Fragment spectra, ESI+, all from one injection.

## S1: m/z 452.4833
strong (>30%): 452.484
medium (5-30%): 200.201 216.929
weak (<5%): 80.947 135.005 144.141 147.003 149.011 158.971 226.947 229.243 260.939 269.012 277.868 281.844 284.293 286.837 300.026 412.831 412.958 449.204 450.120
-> Tentative composition C30H62NO+. Retention time: 793 s.

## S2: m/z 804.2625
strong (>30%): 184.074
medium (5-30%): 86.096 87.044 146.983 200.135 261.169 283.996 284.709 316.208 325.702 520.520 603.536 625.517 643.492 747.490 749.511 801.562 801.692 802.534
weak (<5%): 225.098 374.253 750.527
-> No formula scored well. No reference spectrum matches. Retention time: 657 s.

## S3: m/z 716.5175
strong (>30%): 575.505 [C37H67O4+] 716.523 [precursor]
medium (5-30%): 86.094 101.096 [C6H13O+] 123.121 155.982 161.129 184.077 [C12H10NO+] 239.161 242.291 257.136 281.101 282.291 313.271 316.920 337.007 378.748 432.871 498.982 576.512 [C33H71NO4P+] 577.506 695.327
-> Tentative composition C39H75NO8P+. This scan alone may not settle the call. (p = 0.80). Retention time: 702 s.

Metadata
Sample origin: Mus musculus
Acquired on: maXis
Preparation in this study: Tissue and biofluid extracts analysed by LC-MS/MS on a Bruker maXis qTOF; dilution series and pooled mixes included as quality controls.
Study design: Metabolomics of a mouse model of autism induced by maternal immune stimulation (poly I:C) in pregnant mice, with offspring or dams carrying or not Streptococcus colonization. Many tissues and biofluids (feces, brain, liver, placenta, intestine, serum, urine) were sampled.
Sample metadata: treatment: poly I:C, Streptococcus; material: serum
Study: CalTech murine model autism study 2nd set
